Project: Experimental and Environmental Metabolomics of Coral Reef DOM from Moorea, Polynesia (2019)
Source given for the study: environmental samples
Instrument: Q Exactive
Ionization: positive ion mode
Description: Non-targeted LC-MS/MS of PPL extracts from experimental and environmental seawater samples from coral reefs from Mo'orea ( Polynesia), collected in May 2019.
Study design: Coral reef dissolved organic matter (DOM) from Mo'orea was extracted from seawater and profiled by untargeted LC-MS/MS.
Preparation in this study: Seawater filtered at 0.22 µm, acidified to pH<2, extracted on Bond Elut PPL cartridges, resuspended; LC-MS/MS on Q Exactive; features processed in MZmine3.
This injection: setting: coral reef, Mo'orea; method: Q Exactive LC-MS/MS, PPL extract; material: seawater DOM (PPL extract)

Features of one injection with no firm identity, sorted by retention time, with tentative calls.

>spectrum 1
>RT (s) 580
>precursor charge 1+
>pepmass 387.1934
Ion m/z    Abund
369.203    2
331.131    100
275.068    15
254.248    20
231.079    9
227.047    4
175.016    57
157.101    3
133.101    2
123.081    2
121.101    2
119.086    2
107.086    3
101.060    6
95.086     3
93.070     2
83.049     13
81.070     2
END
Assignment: C21H27N2O5+; most likely C21H26N2O5 as [M+H]+. No structure assigned.

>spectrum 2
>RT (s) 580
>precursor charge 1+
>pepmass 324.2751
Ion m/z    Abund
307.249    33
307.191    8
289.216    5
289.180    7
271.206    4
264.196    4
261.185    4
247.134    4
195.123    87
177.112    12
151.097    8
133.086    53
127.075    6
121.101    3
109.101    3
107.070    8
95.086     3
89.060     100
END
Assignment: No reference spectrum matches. Formula: undetermined. Losses from the precursor: NH3 to 307.249. Small ions: 151.097 C6H15O4+, 107.070 C4H11O3+, 89.060 C4H9O2+.

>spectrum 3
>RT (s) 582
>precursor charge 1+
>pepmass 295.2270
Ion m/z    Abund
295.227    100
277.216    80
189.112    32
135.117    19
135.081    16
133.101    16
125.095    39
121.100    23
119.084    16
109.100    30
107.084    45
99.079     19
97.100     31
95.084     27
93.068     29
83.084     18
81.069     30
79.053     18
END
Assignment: Ion formula C18H31O3+; adduct and structure open. A better scan would help confirm this.

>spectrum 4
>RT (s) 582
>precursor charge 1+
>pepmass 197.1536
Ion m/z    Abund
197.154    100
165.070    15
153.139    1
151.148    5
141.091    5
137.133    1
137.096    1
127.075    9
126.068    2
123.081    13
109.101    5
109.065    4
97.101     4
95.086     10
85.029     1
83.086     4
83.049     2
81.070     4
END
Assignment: Ion formula C12H21O2+; adduct and structure open.
Peak formulas, by exact mass: 81.070: C6H9+ | 83.049: C5H7O+ | 83.086: C6H11+ | 85.029: C4H5O2+ | 95.086: C7H11+ | 97.101: C7H13+ | 109.065: C7H9O+ | 109.101: C8H13+ | 123.081: C8H11O+ | 127.075: C7H11O2+ | 137.096: C9H13O+ | 137.133: C10H17+ | 141.091: C8H13O2+ | 151.148: C11H19+ | 197.154: precursor

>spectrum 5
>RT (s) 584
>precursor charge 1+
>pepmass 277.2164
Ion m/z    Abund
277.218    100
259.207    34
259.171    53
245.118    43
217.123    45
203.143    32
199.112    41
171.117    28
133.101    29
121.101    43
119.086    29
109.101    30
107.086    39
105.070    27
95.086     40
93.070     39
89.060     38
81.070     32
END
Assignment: Ion formula C18H29O2+; adduct and structure open.
Peak formulas, by exact mass: 81.070: C6H9+ | 93.070: C7H9+ | 95.086: C7H11+ | 105.070: C8H9+ | 107.086: C8H11+ | 109.101: C8H13+ | 119.086: C9H11+ | 121.101: C9H13+ | 133.101: C10H13+ | 203.143: C14H19O+ | 259.207: C18H27O+ | 277.218: precursor

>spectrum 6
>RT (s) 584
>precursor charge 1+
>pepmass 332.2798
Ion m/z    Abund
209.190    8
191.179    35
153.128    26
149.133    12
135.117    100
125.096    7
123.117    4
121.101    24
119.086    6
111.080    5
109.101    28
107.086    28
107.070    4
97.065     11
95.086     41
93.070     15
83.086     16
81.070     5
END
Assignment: C18H38NO4+; most likely C18H34O4 as [M+NH4]+. No structure assigned.
Ranked candidates for C18H34O4 [M+NH4]+: CC(C)CC(C)(C#CC(C)(CC(C)C)OCCO)OCCO: 0.29 | none of these: 0.71
Peak formulas, by exact mass: 81.070: C6H9+ | 83.086: C6H11+ | 93.070: C7H9+ | 95.086: C7H11+ | 97.065: C6H9O+ | 107.086: C8H11+ | 109.101: C8H13+ | 111.080: C7H11O+ | 119.086: C9H11+ | 121.101: C9H13+ | 125.096: C8H13O+ | 135.117: C10H15+ | 149.133: C11H17+ | 153.128: C10H17O+

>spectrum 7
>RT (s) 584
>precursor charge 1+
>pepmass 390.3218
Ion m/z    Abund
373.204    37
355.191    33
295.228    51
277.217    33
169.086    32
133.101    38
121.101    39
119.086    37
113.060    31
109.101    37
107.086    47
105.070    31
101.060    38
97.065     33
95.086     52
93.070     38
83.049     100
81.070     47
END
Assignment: Ion formula probably C21H44NO5+. A better scan would help confirm this.
Peak formulas, by exact mass: 81.070: C6H9+ | 83.049: C5H7O+ | 93.070: C7H9+ | 95.086: C7H11+ | 97.065: C6H9O+ | 101.060: C5H9O2+ | 105.070: C8H9+ | 107.086: C8H11+ | 109.101: C8H13+ | 113.060: C6H9O2+ | 119.086: C9H11+ | 121.101: C9H13+ | 133.101: C10H13+ | 169.086: C9H13O3+ | 277.217: C18H29O2+ | 295.228: C18H31O3+

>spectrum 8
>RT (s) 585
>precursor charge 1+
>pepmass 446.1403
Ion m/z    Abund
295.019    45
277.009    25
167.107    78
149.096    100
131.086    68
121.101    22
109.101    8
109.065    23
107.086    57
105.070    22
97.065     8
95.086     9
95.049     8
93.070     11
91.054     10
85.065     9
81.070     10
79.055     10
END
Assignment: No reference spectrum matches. Formula candidates: C29H20NO4+ (score 0.10, explains 87%). Small ions: 149.096 C10H13O+, 131.086 C10H11+, 121.101 C9H13+, 109.101 C8H13+, 109.065 C7H9O+, 107.086 C8H11+, 105.070 C8H9+, 97.065 C6H9O+, 95.086 C7H11+, 95.049 C6H7O+, 93.070 C7H9+, 91.054 C7H7+, 85.065 C5H9O+, 81.070 C6H9+, 79.055 C6H7+.

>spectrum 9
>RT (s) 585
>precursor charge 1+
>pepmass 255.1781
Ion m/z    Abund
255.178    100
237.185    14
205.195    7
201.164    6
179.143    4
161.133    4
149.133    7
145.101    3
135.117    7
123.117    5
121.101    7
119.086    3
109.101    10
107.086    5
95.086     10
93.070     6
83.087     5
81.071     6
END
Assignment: Ion formula probably C15H27OS+. A better scan would help confirm this.
Peak formulas, by exact mass: 93.070: C7H9+ | 95.086: C7H11+ | 107.086: C8H11+ | 109.101: C8H13+ | 119.086: C9H11+ | 121.101: C9H13+ | 123.117: C9H15+ | 135.117: C10H15+ | 149.133: C11H17+ | 161.133: C12H17+ | 179.143: C12H19O+ | 201.164: C15H21+ | 205.195: C15H25+ | 255.178: precursor

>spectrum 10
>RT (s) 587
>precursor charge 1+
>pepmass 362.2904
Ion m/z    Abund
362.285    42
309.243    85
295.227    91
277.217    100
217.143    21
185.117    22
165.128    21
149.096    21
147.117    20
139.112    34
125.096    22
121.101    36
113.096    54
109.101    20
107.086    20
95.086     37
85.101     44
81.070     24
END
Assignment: A weak lead: FA 18:1;O3 methyl ester, C19H36O5, [M+NH4]+.
Peak formulas, by exact mass: 81.070: C6H9+ | 85.101: C6H13+ | 95.086: C7H11+ | 107.086: C8H11+ | 109.101: C8H13+ | 113.096: C7H13O+ | 121.101: C9H13+ | 125.096: C8H13O+ | 139.112: C9H15O+ | 147.117: C11H15+ | 149.096: C10H13O+ | 165.128: C11H17O+ | 185.117: C10H17O3+ | 217.143: C11H21O4+ | 277.217: C18H29O2+ | 295.227: C18H31O3+ | 309.243: C19H33O3+

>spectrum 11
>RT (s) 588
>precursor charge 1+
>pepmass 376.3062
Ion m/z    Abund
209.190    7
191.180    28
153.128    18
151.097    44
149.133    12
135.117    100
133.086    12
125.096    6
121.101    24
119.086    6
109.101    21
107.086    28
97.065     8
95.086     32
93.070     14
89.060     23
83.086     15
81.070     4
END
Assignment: C20H42NO5+; most likely C20H38O5 as [M+NH4]+. No structure assigned.
Peak formulas, by exact mass: 83.086: C6H11+ | 93.070: C7H9+ | 95.086: C7H11+ | 97.065: C6H9O+ | 107.086: C8H11+ | 109.101: C8H13+ | 119.086: C9H11+ | 121.101: C9H13+ | 125.096: C8H13O+ | 135.117: C10H15+ | 149.133: C11H17+ | 151.097: C6H15O4+ | 153.128: C10H17O+ | 191.180: C14H23+

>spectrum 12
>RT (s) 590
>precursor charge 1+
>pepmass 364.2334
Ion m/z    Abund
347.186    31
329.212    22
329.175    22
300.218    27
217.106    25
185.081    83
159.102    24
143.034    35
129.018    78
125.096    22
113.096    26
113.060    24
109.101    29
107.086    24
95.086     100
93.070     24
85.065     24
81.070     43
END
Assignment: Ion formula C17H34NO7+; adduct and structure open. A better scan would help confirm this.
Peak formulas, by exact mass: 81.070: C6H9+ | 85.065: C5H9O+ | 93.070: C7H9+ | 95.086: C7H11+ | 107.086: C8H11+ | 109.101: C8H13+ | 113.060: C6H9O2+ | 113.096: C7H13O+ | 125.096: C8H13O+ | 129.018: C5H5O4+ | 143.034: C6H7O4+ | 159.102: C8H15O3+ | 185.081: C9H13O4+ | 300.218: C16H30NO4+

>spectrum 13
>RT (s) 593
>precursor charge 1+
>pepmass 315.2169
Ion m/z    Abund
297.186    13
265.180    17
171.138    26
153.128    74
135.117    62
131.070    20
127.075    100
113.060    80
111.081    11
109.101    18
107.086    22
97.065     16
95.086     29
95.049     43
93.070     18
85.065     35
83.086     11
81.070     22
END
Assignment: C17H31O5+; most likely C17H30O5 as [M+H]+. No structure assigned.
Peak formulas, by exact mass: 81.070: C6H9+ | 83.086: C6H11+ | 85.065: C5H9O+ | 93.070: C7H9+ | 95.049: C6H7O+ | 95.086: C7H11+ | 97.065: C6H9O+ | 107.086: C8H11+ | 109.101: C8H13+ | 111.081: C7H11O+ | 113.060: C6H9O2+ | 127.075: C7H11O2+ | 131.070: C6H11O3+ | 135.117: C10H15+ | 153.128: C10H17O+ | 171.138: C10H19O2+ | 265.180: C16H25O3+

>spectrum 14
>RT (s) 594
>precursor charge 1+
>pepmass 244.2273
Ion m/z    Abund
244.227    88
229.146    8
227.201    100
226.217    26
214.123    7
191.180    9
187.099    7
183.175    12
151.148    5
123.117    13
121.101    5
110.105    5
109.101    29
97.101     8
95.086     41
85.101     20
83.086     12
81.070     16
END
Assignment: Likely N-lauroylethanolamine, CCCCCCCCCCCC(=O)NCCO or a close isomer (C14H29NO2, [M+H]+).
Peak formulas, by exact mass: 81.070: C6H9+ | 83.086: C6H11+ | 85.101: C6H13+ | 95.086: C7H11+ | 97.101: C7H13+ | 109.101: C8H13+ | 121.101: C9H13+ | 123.117: C9H15+ | 151.148: C11H19+ | 183.175: C12H23O+ | 191.180: C14H23+ | 226.217: C14H28NO+ | 227.201: C14H27O2+ | 244.227: precursor

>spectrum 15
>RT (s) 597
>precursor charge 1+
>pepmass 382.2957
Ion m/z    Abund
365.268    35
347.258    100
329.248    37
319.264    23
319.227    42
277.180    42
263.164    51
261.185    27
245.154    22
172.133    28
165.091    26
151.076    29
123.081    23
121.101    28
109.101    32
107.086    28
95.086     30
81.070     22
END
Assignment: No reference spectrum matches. Formula candidates: C22H40NO4+ (score 0.89, explains 79%). Under C22H40NO4+: fragments: 365.268 C22H37O4+, 347.258 C22H35O3+, 329.248 C22H33O2+, 319.264 C21H35O2+, 319.227 C20H31O3+, 172.133 C9H18NO2+, 165.091 C10H13O2+, 151.076 C9H11O2+, 123.081 C8H11O+, 121.101 C9H13+, 109.101 C8H13+, 107.086 C8H11+, 95.086 C7H11+, 81.070 C6H9+. Losses from the precursor: H2O + NH3 to 347.258.
